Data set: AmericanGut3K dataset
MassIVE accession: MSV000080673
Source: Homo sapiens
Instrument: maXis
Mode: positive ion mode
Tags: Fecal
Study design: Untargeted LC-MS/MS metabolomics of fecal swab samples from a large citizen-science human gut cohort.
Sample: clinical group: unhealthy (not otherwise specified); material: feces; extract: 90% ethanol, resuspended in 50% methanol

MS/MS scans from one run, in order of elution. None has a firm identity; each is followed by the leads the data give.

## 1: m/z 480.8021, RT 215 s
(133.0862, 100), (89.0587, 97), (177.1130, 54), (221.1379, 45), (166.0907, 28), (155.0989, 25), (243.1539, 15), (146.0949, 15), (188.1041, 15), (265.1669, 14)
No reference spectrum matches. No confident formula. Small ions: 133.0862 C6H13O3+, 89.0587 C4H9O2+.

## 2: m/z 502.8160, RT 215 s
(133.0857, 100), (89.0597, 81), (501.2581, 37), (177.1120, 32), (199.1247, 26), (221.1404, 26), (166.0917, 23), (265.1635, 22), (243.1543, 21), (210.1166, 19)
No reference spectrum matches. No confident formula. Small ions: 133.0857 C6H13O3+, 89.0597 C4H9O2+.

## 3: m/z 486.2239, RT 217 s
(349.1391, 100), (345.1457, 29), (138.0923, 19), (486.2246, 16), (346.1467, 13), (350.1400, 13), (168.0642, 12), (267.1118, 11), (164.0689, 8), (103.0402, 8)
Tentative composition C25H32N3O7+. This scan alone may not settle the call. (p = 0.89).
Peak assignments: 486.2246 = C25H32N3O7+ precursor; 349.1391 = C17H21N2O6+ (C8H11NO lost); 345.1457 = C23H21O3+ (C2H11N3O4 lost); 267.1118 = C16H15N2O2+; 168.0642 = C8H10NO3+; 164.0689 = C9H10NO2+

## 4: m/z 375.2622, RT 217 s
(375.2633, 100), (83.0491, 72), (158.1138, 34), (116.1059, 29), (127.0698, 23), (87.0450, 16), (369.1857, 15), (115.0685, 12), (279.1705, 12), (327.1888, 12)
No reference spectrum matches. No confident formula. Small ions: 83.0491 C5H7O+.

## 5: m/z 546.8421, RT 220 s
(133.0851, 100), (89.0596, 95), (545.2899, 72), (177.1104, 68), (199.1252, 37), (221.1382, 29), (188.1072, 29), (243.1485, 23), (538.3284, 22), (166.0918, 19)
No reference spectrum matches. No confident formula. Small ions: 89.0596 C4H9O2+.

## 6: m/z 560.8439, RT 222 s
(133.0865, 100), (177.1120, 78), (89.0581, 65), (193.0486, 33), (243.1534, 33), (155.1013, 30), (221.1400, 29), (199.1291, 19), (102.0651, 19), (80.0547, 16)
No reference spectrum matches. No confident formula. Small ions: 102.0651 C3H8N3O+.

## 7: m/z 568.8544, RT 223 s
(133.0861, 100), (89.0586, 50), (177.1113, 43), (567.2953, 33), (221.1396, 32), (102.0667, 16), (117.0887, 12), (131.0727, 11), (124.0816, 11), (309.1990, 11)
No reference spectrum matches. No confident formula. Small ions: 133.0861 C6H13O3+, 89.0586 C4H9O2+.

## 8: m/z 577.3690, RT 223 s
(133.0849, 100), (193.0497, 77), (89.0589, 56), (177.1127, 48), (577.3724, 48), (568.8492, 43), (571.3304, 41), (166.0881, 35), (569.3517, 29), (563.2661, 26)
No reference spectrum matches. No confident formula. Small ions: 89.0589 C4H9O2+.

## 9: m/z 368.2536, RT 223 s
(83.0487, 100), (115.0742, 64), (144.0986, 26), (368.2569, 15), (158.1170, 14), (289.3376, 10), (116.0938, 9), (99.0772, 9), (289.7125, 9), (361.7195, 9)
Tentative composition C19H34N3O4+. (p = 0.62).
Peak assignments: 368.2569 = C19H34N3O4+ precursor; 158.1170 = C8H16NO2+; 115.0742 = C6H11O2+; 83.0487 = C5H7O+

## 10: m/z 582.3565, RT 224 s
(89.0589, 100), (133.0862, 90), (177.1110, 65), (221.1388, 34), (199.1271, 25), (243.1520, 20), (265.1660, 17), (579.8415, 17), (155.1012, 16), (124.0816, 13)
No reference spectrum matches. No confident formula. Small ions: 133.0862 C6H13O3+, 89.0589 C4H9O2+.

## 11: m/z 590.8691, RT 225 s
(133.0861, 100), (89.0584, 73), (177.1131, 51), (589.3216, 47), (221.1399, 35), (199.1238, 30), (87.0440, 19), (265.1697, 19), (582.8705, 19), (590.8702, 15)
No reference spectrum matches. No confident formula. Small ions: 133.0861 C6H13O3+, 89.0584 C4H9O2+, 87.0440 C4H7O2+.

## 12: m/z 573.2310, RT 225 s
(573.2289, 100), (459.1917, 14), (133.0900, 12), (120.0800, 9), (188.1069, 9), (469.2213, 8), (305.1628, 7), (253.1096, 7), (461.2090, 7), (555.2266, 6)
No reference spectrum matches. No confident formula. Small ions: 120.0800 C8H10N+.

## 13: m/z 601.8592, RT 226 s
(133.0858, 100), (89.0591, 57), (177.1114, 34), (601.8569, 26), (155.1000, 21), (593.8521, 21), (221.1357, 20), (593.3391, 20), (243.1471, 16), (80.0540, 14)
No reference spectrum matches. No confident formula. Small ions: 133.0858 C6H13O3+, 89.0591 C4H9O2+.

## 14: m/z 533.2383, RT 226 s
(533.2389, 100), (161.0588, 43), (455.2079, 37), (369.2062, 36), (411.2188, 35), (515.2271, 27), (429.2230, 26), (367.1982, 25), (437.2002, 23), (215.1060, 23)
Tentative composition C28H37O10+.

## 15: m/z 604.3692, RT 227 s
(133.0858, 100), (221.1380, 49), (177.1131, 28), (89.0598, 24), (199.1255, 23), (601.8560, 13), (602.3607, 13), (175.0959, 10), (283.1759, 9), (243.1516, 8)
Tentative composition C30H54NO11+. This scan alone may not settle the call. (p = 0.85).
Peak assignments: 221.1380 = C10H21O5+; 177.1131 = C11H15NO+•; 175.0959 = C8H15O4+; 133.0858 = C6H13O3+; 89.0598 = C4H9O2+

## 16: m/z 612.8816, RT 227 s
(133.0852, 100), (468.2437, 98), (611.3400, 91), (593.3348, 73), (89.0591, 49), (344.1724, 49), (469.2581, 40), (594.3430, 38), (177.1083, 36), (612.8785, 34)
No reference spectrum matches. No confident formula. Small ions: 89.0591 C4H9O2+.

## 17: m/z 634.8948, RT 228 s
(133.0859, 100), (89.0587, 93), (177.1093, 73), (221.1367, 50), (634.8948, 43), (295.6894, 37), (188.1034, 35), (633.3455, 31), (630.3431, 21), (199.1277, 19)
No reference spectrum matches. No confident formula. Small ions: 133.0859 C6H13O3+, 89.0587 C4H9O2+.

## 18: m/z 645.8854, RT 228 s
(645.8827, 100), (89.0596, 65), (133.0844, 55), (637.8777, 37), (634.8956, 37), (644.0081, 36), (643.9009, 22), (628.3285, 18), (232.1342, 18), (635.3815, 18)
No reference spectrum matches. No confident formula. Small ions: 89.0596 C4H9O2+.

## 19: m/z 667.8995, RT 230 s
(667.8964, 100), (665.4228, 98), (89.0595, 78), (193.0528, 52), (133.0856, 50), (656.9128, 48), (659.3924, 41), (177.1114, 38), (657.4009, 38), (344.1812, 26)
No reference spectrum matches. No confident formula. Small ions: 133.0856 C6H13O3+, 89.0595 C4H9O2+.

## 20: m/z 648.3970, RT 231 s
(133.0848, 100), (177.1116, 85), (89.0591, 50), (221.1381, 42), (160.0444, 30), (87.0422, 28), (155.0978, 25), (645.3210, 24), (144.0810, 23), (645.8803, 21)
Tentative composition C32H58NO12+. This scan alone may not settle the call.

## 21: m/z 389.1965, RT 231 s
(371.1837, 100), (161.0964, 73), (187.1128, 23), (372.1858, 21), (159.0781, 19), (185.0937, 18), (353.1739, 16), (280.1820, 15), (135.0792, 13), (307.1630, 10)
Tentative composition C22H29O6+. This scan alone may not settle the call.

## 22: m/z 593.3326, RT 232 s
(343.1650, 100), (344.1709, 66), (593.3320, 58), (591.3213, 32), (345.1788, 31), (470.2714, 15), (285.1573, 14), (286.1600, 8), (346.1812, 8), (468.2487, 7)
Likely formula C33H44N4O6 ([M+H]+, ion C33H45N4O6+). Likely class: Tetrapyrroles and derivatives. (p = 0.82).
Peak assignments: 593.3320 = C33H45N4O6+ precursor; 345.1788 = C19H25N2O4+; 344.1709 = C19H24N2O4+•; 343.1650 = C19H23N2O4+; 285.1573 = C17H21N2O2+
Ranked candidates for C33H44N4O6 [M+H]+: CCC1=C(C)C(=O)NC1CC1=NC(=Cc2[nH]c(CC3NC(=O)C(CC)C3C)c(C)c2CCC(=O)O)C(CCC(=O)O)=C1C (in silico) (0.12); CCC=C(C)C(Cc1[nH]c(C=C2N=C(CC3NC(=O)C(C)=C3CC)C(C)=C2CCC(=O)O)c(CCC(=O)O)c1C)NC=O (0.04); none of these (0.84)

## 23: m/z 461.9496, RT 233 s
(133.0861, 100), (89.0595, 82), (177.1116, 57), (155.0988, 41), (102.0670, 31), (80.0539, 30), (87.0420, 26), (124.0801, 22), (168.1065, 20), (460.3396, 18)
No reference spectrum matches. No confident formula. Small ions: 133.0861 C6H13O3+, 89.0595 C4H9O2+.

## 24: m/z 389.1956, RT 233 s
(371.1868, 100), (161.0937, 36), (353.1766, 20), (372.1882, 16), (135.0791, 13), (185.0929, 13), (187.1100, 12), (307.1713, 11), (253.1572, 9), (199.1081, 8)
Tentative composition C22H29O6+. This scan alone may not settle the call.

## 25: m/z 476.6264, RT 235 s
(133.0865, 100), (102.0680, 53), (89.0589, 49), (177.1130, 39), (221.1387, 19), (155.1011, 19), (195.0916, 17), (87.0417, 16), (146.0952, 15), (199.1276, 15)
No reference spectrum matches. No confident formula. Small ions: 146.0952 C10H12N+, 89.0589 C4H9O2+.

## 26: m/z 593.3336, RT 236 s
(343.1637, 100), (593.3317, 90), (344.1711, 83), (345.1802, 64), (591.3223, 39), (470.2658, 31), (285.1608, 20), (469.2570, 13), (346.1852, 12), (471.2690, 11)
Likely formula C33H44N4O6 ([M+H]+, ion C33H45N4O6+). Likely class: Tetrapyrroles and derivatives. (p = 0.84).
Peak assignments: 593.3317 = C33H45N4O6+ precursor; 470.2658 = C31H36NO3+ (C2H9N3O3 lost); 469.2570 = C28H37O6+ (C5H8N4 lost); 345.1802 = C19H25N2O4+; 344.1711 = C19H24N2O4+•; 343.1637 = C19H23N2O4+; 285.1608 = C22H21+
Ranked candidates for C33H44N4O6 [M+H]+: CCC1=C(C)C(=O)NC1CC1=NC(=Cc2[nH]c(CC3NC(=O)C(CC)C3C)c(C)c2CCC(=O)O)C(CCC(=O)O)=C1C (in silico) (0.12); CCC=C(C)C(Cc1[nH]c(C=C2N=C(CC3NC(=O)C(C)=C3CC)C(C)=C2CCC(=O)O)c(CCC(=O)O)c1C)NC=O (0.04); none of these (0.84)

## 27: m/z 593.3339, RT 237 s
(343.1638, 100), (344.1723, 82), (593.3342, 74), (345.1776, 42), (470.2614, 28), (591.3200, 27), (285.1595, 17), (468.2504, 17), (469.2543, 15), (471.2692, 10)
Likely formula C33H44N4O6 ([M+H]+, ion C33H45N4O6+). Likely class: Tetrapyrroles and derivatives. (p = 0.86).
Peak assignments: 593.3342 = C33H45N4O6+ precursor; 471.2692 = C28H39O6+ (C5H6N4 lost); 470.2614 = C26H36N3O5+ (C7H9NO lost); 469.2543 = C28H37O6+ (C5H8N4 lost); 468.2504 = C31H34NO3+ (C2H11N3O3 lost); 345.1776 = C19H25N2O4+; 344.1723 = C22H22N3O+; 343.1638 = C19H23N2O4+; 285.1595 = C17H21N2O2+
Ranked candidates for C33H44N4O6 [M+H]+: CCC1=C(C)C(=O)NC1CC1=NC(=Cc2[nH]c(CC3NC(=O)C(CC)C3C)c(C)c2CCC(=O)O)C(CCC(=O)O)=C1C (in silico) (0.12); CCC=C(C)C(Cc1[nH]c(C=C2N=C(CC3NC(=O)C(C)=C3CC)C(C)=C2CCC(=O)O)c(CCC(=O)O)c1C)NC=O (0.04); none of these (0.84)

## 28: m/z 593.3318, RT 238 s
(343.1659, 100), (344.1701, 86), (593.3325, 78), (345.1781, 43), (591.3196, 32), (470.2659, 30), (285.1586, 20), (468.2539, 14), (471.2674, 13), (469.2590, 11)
Likely formula C33H44N4O6 ([M+H]+, ion C33H45N4O6+). Likely class: Tetrapyrroles and derivatives. (p = 0.85).
Peak assignments: 593.3325 = C33H45N4O6+ precursor; 470.2659 = C31H36NO3+ (C2H9N3O3 lost); 468.2539 = C31H34NO3+ (C2H11N3O3 lost); 345.1781 = C19H25N2O4+; 344.1701 = C19H24N2O4+•; 285.1586 = C17H21N2O2+
Ranked candidates for C33H44N4O6 [M+H]+: CCC1=C(C)C(=O)NC1CC1=NC(=Cc2[nH]c(CC3NC(=O)C(CC)C3C)c(C)c2CCC(=O)O)C(CCC(=O)O)=C1C (in silico) (0.12); CCC=C(C)C(Cc1[nH]c(C=C2N=C(CC3NC(=O)C(C)=C3CC)C(C)=C2CCC(=O)O)c(CCC(=O)O)c1C)NC=O (0.04); none of these (0.84)

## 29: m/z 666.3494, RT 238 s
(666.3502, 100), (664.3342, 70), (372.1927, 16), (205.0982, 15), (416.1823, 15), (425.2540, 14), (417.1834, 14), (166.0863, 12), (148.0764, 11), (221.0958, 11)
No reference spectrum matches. No confident formula. Small ions: 166.0863 C9H12NO2+.

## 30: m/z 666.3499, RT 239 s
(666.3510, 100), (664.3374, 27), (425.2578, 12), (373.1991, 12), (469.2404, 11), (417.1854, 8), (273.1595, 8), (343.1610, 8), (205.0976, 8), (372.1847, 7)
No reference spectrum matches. No confident formula.

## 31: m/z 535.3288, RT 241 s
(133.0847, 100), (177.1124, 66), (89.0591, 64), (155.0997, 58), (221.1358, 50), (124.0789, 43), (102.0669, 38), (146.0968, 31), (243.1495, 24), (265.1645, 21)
Tentative composition C30H47O8+. This scan alone may not settle the call. Some main peaks are unassigned, so the spectrum may be mixed.

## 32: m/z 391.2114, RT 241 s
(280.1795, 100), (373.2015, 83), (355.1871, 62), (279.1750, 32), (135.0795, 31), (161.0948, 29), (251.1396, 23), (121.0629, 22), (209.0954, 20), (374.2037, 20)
Likely formula C22H30O6 ([M+H]+, ion C22H31O6+). Likely class: Steroids and steroid derivatives. (p = 0.89).
Peak assignments: 373.2015 = C22H29O5+ (H2O lost); 355.1871 = C22H27O4+ (2 H2O lost); 280.1795 = C20H24O+•; 209.0954 = C15H13O+ (C7H18O5 lost); 161.0948 = C11H13O+; 135.0795 = C9H11O+
Ranked candidates for C22H30O6 [M+H]+: CC1CC2C(C(O)CC3(C)C2CCC3(O)C(=O)C(O)O)C2(C)C=CC(=O)C=C12 (0.19); CC1(O)CC2C(C(O)CC3(C)C2CCC3(O)C(=O)CO)C2(C)C=CC(=O)C=C12 (0.09); CC1CC2C(C(O)CC3(C)C2CC(O)C3(O)C(=O)CO)C2(C)C=CC(=O)C=C12 (0.06); none of these (0.66)

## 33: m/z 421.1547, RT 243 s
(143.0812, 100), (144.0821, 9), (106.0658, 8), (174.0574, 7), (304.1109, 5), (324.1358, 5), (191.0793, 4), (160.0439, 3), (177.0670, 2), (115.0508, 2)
The ion is C22H22ClN6O+. This scan alone may not settle the call.

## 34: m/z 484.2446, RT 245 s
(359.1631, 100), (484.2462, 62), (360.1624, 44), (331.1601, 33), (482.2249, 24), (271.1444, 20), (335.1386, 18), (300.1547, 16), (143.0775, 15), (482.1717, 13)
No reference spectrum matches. No confident formula.
